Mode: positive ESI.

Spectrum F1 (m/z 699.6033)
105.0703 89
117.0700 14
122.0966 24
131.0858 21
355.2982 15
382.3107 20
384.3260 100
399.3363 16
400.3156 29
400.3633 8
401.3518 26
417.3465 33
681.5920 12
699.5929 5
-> Best ion formula, uncertain: C44H79N2O4+. Eluted at 2331 s.
Annotated peaks: 382.3107: C26H40NO+ | 131.0858: C10H11+ | 122.0966: C8H12N+ | 117.0700: C9H9+ | 105.0703: C8H9+
Structure candidates for C44H78N2O4 [M+H]+, most likely first: 15% CCCCCCC(O)CC=CCCCCCCCC(=O)NCc1cccc(CNC(=O)CCCCCCCCCCC(O)CCCCCC)c1 (in silico) | 85% something else

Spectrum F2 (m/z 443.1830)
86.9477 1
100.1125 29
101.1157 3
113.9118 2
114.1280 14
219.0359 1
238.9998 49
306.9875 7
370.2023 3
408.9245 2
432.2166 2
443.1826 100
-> Fragments with one fitting formula: 114.1280 C7H16N+, 100.1125 C6H14N+. Eluted at 2332 s.

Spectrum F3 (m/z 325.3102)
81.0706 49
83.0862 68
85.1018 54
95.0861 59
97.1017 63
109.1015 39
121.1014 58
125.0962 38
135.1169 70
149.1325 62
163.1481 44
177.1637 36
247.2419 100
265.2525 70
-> Fragments with one fitting formula: 125.0962 C8H13O+, 121.1014 C9H13+, 109.1015 C8H13+, 97.1017 C7H13+, 95.0861 C7H11+, 85.1018 C6H13+, 83.0862 C6H11+, 81.0706 C6H9+. Eluted at 2332 s.

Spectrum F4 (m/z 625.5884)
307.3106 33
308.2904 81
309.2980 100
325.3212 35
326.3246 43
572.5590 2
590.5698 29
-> Composition C38H77N2O4+; not identified further. This scan alone may not settle the call. Some main peaks are unassigned, so the spectrum may be mixed. Eluted at 2333 s.

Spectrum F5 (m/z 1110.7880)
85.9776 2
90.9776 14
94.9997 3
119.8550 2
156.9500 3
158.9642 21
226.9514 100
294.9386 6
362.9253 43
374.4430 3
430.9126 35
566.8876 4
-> Probably not a sample metabolite as such: salt cluster ion, C16H12O28F6Na15+. Eluted at 2334 s.

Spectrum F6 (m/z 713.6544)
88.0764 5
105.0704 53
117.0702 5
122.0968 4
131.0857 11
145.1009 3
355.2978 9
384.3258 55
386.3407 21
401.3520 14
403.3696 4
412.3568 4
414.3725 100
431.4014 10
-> Fragments with one fitting formula: 131.0857 C10H11+, 105.0704 C8H9+, 88.0764 C4H10NO+. Eluted at 2335 s.

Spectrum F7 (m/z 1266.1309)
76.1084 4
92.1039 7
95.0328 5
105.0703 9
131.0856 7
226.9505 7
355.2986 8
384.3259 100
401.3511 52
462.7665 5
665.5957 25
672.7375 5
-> Fragments with one fitting formula: 131.0856 C10H11+, 105.0703 C8H9+. Eluted at 2335 s.

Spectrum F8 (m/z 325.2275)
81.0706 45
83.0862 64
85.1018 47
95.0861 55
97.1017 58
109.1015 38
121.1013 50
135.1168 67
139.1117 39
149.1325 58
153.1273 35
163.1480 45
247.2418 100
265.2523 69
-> Composition C21H29N2O+; not identified further. Eluted at 2337 s.
Annotated peaks: 163.1480: C12H19+ | 153.1273: C10H17O+ | 149.1325: C11H17+ | 139.1117: C9H15O+ | 135.1168: C10H15+ | 121.1013: C9H13+ | 109.1015: C8H13+ | 97.1017: C7H13+ | 95.0861: C7H11+ | 85.1018: C6H13+ | 83.0862: C6H11+ | 81.0706: C6H9+

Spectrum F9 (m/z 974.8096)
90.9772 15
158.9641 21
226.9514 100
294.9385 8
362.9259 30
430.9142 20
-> Probably not a sample metabolite as such: salt cluster ion, C14H10O24F6Na13+. Eluted at 2337 s.

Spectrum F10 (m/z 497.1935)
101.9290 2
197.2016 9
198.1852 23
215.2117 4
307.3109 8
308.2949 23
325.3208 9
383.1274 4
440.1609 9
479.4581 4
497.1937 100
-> Composition C29H30NaO6+; not identified further. Another ion of the same compound would help confirm this. Eluted at 2337 s.

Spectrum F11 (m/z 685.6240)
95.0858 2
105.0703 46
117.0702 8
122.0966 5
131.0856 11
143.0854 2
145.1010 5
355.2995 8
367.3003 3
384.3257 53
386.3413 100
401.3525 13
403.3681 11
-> Best ion formula, uncertain: C44H81N2O3+. Eluted at 2338 s.

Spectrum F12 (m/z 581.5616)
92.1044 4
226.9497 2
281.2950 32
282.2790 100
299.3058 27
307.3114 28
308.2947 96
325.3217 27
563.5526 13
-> Ion C36H73N2O3+, likely [M+H]+ of C36H72N2O3; structure open. Eluted at 2340 s.

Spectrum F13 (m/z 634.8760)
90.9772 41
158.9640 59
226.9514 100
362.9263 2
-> Reads as inorganic or metal-containing ion. Eluted at 2345 s.

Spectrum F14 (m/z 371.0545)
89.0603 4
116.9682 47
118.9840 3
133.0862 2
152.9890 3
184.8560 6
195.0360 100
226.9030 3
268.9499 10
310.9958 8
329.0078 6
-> Reads as metal adduct ion. Eluted at 2346 s.

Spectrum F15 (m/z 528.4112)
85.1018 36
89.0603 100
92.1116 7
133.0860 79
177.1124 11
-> [M+NH4]+ of C26H54O9; a weak lead is CCCCCCCCCCOCCOCCOCCOCCOCCOCCOCCOCCO or something close to it. Likely class: Organooxygen compounds. Eluted at 2346 s.
Annotated peaks: 177.1124: C8H17O4+ | 133.0860: C6H13O3+ | 89.0603: C4H9O2+ | 85.1018: C6H13+
Structure candidates for C26H54O9 [M+NH4]+, most likely first: 47% CCCCCCCCCCOCCOCCOCCOCCOCCOCCOCCOCCO | 8% CC(C)CCCCCCCOCCOCCOCCOCCOCCOCCOCCOCCO | 4% CCCCCC(CCC)COCCOCCOCCOCCOCCOCCOCCOCCO | 41% something else

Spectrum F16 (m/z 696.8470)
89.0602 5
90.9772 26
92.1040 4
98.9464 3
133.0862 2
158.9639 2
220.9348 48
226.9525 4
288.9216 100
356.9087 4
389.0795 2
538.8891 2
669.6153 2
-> Reads as inorganic or metal-containing ion. Eluted at 2349 s.

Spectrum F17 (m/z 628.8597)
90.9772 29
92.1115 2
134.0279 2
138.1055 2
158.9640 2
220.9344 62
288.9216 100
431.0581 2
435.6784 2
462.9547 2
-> Reads as inorganic or metal-containing ion. Eluted at 2350 s.

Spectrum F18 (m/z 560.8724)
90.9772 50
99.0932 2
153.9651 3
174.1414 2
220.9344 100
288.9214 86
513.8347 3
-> Reads as inorganic or metal-containing ion. Eluted at 2350 s.

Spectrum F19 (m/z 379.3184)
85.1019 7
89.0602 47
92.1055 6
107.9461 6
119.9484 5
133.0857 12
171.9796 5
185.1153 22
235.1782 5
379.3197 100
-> Fragments with one fitting formula: 89.0602 C4H9O2+, 85.1019 C6H13+. Commonly read as 89.0602 (polyethylene glycol unit), though other structures fit. Eluted at 2351 s.

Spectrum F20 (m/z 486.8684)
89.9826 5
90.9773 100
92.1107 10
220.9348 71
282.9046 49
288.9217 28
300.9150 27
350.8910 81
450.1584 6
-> Reads as inorganic or metal-containing ion. Eluted at 2355 s.

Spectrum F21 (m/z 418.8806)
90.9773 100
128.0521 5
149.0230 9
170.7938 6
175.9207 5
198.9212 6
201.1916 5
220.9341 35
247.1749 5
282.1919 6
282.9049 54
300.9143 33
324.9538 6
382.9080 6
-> Reads as inorganic or metal-containing ion. Eluted at 2356 s.

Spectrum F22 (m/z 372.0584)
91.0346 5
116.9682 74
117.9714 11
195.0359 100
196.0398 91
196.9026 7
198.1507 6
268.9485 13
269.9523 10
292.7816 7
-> Formula candidates: C16H16FKN3O2S+ 0.48. Eluted at 2360 s.

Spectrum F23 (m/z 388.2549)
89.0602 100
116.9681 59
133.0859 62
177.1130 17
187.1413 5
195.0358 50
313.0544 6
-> [M+NH4]+ of C16H34O9, probably Octaethylene glycol, OCCOCCOCCOCCOCCOCCOCCOCCO. Eluted at 2360 s.
Annotated peaks: 177.1130: C8H17O4+ from *CCOCCOCCOCCO | 133.0859: C6H13O3+ from *CCOCCOCCO | 89.0602: C4H9O2+ from *CCOCCO
Structure candidates for C16H34O9 [M+NH4]+, most likely first: 79% Octaethylene glycol, OCCOCCOCCOCCOCCOCCOCCOCCO | 21% something else

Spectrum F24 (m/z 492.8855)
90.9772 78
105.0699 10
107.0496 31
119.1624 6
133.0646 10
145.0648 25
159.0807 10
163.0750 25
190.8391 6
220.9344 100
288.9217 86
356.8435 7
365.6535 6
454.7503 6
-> Fragments with one fitting formula: 159.0807 C11H11O+, 145.0648 C10H9O+, 107.0496 C7H7O+, 105.0699 C8H9+. Eluted at 2370 s.

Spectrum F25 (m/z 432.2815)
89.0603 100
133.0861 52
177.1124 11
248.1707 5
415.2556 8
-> [M+NH4]+ of C18H38O10; best candidate, uncertain: Nonaethylene glycol, OCCOCCOCCOCCOCCOCCOCCOCCOCCO. Likely class: Organooxygen compounds. Eluted at 2375 s.
Annotated peaks: 415.2556: C18H39O10+ (NH3 lost) | 177.1124: C8H17O4+ | 133.0861: C6H13O3+ | 89.0603: C4H9O2+
Structure candidates for C18H38O10 [M+NH4]+, most likely first: 55% Nonaethylene glycol, OCCOCCOCCOCCOCCOCCOCCOCCOCCO | 45% something else

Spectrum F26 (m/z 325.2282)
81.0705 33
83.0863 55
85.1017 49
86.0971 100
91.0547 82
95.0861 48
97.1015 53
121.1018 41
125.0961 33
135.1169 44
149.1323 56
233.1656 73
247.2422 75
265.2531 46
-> [M]+ of C21H29N2O, probably Denatonium, CC[N+](CC)(CC(=O)Nc1c(C)cccc1C)Cc1ccccc1. This scan alone may not settle the call. Eluted at 2377 s.
Annotated peaks: 233.1656: C14H21N2O+ (C7H8 lost) | 149.1323: C11H17+ | 135.1169: C10H15+ | 125.0961: C8H13O+ | 121.1018: C9H13+ | 97.1015: C7H13+ | 95.0861: C7H11+ | 91.0547: C7H7+ benzyl/tropylium | 86.0971: C5H12N+ | 85.1017: C6H13+ | 83.0863: C6H11+ | 81.0705: C6H9+
Structure candidates for C21H29N2O [M]+, most likely first: 74% Denatonium, CC[N+](CC)(CC(=O)Nc1c(C)cccc1C)Cc1ccccc1 | 26% something else

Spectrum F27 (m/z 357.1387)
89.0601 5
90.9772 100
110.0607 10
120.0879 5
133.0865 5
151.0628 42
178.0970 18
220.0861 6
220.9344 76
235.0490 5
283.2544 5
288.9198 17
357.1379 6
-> Fragments with one fitting formula: 133.0865 C6H13O3+, 110.0607 C6H8NO+, 89.0601 C4H9O2+. Eluted at 2378 s.

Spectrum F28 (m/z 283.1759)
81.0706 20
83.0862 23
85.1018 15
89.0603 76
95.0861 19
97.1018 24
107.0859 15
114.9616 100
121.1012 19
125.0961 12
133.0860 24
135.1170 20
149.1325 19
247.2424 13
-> Best ion formula, uncertain: C12H27O7+. May be an in-source fragment. Eluted at 2379 s.
Annotated peaks: 149.1325: C11H17+ | 135.1170: C10H15+ | 133.0860: C6H13O3+ | 125.0961: C8H13O+ | 121.1012: C9H13+ | 107.0859: C8H11+ | 97.1018: C7H13+ | 95.0861: C7H11+ | 89.0603: C4H9O2+ | 85.1018: C6H13+ | 83.0862: C6H11+ | 81.0706: C6H9+

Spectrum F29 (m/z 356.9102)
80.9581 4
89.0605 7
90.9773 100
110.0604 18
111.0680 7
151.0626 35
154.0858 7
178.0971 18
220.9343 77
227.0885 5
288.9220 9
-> Fragments with one fitting formula: 110.0604 C6H8NO+, 89.0605 C4H9O2+. Eluted at 2380 s.

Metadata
Sample origin: Homo sapiens
MS platform: Exactive (Thermo Scientific)
Preparation in this study: Lipids extracted from cells, resuspended in chloroform/methanol 2:1; Ultimate 3000 UHPLC, Accucore C18 reverse phase column, Q Exactive Orbitrap, positive ESI, m/z 250-1800.
Strain: HepG2
Extract: chloroform/methanol
Treatment: untreated control
Material: hepatoma cells
Study: MetaboLights MTBLS582 - GNPS Global Analyses of Selective Insulin Resistance in Hepatocytes due to Palmitate Lipotoxicity
Tags: Homo sapiens
